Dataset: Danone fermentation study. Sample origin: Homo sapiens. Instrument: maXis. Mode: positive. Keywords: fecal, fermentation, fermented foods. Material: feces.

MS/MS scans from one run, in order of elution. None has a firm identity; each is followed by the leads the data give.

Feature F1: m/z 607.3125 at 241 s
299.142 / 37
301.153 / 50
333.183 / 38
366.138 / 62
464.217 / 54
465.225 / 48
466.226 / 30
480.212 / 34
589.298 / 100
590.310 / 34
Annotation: Tentative composition C33H43N4O7+. Estimated probability 0.51.

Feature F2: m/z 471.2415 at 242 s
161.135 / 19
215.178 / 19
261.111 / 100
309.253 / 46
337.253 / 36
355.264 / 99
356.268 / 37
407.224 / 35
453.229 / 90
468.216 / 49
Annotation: Main product ions: 453.229 C24H37O6S+, 407.224 C23H35O4S+, 261.111 C15H17O4+, 161.135 C9H21S+. Ion C24H39O7S+, likely [M+H]+ of C24H38O7S; structure open.

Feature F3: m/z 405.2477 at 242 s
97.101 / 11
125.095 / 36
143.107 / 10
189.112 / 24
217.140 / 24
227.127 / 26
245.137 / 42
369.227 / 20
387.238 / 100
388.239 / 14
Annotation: Tentative composition C20H37O8+.

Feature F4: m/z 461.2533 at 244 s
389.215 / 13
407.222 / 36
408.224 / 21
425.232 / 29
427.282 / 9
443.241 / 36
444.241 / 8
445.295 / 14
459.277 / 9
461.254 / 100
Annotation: Composition C26H37O7+; not identified further.

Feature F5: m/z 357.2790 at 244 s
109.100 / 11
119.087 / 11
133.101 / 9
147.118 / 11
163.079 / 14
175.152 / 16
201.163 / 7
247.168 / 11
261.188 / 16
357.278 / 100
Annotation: Fragment formulas: 247.168 C16H23O2+, 201.163 C15H21+, 147.118 C11H15+, 133.101 C10H13+. Composition C24H37O2+; not identified further.

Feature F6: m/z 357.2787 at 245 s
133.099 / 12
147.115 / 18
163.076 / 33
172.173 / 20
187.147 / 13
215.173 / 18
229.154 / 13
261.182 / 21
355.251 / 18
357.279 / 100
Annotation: Composition C24H37O2+; not identified further. This scan alone may not settle the call.

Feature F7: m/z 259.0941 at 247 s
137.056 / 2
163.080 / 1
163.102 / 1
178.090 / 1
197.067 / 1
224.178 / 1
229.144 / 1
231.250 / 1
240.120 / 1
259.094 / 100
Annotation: Tentative composition C13H16NaO4+. This scan alone may not settle the call.

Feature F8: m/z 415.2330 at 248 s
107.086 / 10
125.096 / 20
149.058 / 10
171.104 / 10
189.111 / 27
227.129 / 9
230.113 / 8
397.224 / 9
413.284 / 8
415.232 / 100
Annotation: Composition C21H35O8+; not identified further. This scan alone may not settle the call.

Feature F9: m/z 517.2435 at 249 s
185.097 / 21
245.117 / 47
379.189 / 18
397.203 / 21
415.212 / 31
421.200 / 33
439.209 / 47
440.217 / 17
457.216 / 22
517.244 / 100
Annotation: Tentative composition C28H37O9+. This scan alone may not settle the call.

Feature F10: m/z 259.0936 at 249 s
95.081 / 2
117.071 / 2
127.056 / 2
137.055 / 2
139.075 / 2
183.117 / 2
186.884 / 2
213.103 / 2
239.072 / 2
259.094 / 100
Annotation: Tentative composition C13H16NaO4+. This scan alone may not settle the call.

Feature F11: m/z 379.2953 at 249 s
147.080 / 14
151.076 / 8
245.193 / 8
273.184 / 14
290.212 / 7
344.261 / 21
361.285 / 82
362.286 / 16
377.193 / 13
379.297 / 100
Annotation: Composition C22H39N2O3+; not identified further. This scan alone may not settle the call. Estimated probability 0.92.

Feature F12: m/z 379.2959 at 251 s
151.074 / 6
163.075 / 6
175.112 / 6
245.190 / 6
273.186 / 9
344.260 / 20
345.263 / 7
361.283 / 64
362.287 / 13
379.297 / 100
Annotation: Ion C22H39N2O3+, likely [M+H]+ of C22H38N2O3; structure open. Estimated probability 0.76.

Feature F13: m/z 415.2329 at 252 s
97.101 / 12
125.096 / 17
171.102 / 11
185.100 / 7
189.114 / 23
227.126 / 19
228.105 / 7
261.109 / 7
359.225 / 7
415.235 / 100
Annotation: Low-mass fragments fit 97.101 C7H13+.

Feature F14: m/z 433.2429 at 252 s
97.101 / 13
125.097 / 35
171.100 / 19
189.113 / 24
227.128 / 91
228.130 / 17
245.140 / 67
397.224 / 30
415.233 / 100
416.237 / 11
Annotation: Tentative composition C21H37O9+.

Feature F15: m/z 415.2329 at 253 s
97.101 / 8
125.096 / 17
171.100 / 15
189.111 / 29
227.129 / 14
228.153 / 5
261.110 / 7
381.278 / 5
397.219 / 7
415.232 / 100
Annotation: Composition C21H35O8+; not identified further. This scan alone may not settle the call.

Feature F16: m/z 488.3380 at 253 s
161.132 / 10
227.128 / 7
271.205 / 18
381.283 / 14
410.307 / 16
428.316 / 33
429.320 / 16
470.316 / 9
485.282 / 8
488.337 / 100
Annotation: Peaks explained: 428.316 C27H42NO3+, 271.205 C19H27O+, 161.132 C12H17+. Tentative composition C29H46NO5+.

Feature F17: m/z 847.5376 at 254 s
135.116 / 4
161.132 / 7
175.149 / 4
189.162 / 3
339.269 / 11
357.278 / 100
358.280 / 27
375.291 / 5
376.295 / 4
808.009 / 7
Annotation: Tentative composition C48H79O10S+. This scan alone may not settle the call. Estimated probability 0.75.

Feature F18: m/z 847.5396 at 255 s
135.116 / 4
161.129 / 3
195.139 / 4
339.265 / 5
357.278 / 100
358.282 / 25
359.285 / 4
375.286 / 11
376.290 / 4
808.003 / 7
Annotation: Tentative composition C48H79O10S+. This scan alone may not settle the call. Estimated probability 0.75.

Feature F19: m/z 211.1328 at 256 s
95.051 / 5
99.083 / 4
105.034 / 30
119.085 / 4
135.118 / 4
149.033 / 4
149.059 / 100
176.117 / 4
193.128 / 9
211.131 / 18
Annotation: Ion C12H19O3+, likely [M+H]+ of C12H18O3; structure open. This scan alone may not settle the call. Estimated probability 0.92.

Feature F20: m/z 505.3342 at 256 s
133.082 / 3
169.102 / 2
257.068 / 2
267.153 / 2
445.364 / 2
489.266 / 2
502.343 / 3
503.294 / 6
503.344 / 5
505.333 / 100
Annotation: Tentative composition C24H50NaO9+. This ion alone may not settle the call.

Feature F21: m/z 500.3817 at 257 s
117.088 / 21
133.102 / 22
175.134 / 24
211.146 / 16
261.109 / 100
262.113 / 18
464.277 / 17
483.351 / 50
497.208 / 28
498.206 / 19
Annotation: Tentative composition C24H54NO9+. This scan alone may not settle the call. Some main peaks are unassigned, so the spectrum may be mixed.

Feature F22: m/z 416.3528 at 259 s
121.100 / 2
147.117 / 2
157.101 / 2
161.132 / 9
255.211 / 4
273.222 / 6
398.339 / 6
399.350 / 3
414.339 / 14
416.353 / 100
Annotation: Composition C27H46NO2+; not identified further. Class: Steroids and steroid derivatives. This scan alone may not settle the call. Estimated probability 0.98.

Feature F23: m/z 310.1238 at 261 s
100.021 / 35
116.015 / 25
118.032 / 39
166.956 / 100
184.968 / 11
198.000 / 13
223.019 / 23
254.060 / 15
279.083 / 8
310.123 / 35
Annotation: Fragments: 223.019 C7H12O4PS+, 166.956 C3H4O4PS+, 118.032 C4H8NOS+, 100.021 C4H6NS+. Ion C12H25NO4PS+, likely [M+H]+ of C12H24NO4PS; structure open. Estimated probability 0.82.

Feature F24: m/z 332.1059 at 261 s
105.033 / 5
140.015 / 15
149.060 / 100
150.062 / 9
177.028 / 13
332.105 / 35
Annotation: Tentative composition C18H19ClNO3+. This scan alone may not settle the call. Estimated probability 0.77.

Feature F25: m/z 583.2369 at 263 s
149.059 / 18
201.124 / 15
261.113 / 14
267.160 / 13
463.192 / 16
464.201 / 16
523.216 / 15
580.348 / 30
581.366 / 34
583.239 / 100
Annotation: Composition C26H40NaO13+; not identified further. This scan alone may not settle the call.

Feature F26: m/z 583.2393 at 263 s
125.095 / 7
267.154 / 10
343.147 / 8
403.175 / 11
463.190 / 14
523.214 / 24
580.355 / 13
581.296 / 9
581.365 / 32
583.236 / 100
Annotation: Tentative composition C28H39O13+. This scan alone may not settle the call.

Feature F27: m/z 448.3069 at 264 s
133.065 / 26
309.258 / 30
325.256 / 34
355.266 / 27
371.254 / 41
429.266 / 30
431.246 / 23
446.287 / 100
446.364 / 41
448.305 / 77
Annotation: Composition C26H42NO5+; not identified further. This scan alone may not settle the call.

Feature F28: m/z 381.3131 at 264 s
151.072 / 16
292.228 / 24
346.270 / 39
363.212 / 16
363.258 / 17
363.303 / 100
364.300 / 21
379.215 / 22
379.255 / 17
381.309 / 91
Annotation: Neutral losses: H2O to 363.303.

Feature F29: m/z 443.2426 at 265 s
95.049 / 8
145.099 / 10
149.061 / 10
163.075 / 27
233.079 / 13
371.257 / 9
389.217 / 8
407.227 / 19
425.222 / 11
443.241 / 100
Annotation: Assigned ions: 371.257 C24H35O3+, 233.079 C13H13O4+, 163.075 C10H11O2+, 95.049 C6H7O+. Composition C26H35O6+; not identified further.

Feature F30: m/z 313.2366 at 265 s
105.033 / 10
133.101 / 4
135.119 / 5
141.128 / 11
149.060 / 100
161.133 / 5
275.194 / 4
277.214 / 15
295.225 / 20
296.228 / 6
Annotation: Ion C18H33O4+, likely [M+H]+ of C18H32O4; structure open. Estimated probability 0.78.

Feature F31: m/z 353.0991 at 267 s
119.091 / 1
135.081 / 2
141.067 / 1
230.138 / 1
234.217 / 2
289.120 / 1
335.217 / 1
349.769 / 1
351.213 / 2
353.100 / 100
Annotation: Tentative composition C18H18NaO6+.

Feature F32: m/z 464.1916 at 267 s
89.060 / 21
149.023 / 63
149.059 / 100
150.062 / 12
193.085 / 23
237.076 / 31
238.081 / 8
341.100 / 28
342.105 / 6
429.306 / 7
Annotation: Ion C23H30NO9+, likely [M+NH4]+ of C23H26O9; structure open. This scan alone may not settle the call. Estimated probability 0.72.

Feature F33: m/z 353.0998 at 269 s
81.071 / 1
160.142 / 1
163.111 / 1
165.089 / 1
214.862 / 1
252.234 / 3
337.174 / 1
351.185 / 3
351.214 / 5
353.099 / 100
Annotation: Tentative composition C18H18NaO6+. This scan alone may not settle the call.

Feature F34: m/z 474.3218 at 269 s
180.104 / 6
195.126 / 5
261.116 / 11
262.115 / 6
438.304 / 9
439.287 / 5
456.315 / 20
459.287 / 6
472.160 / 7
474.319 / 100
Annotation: Tentative composition C28H44NO5+.
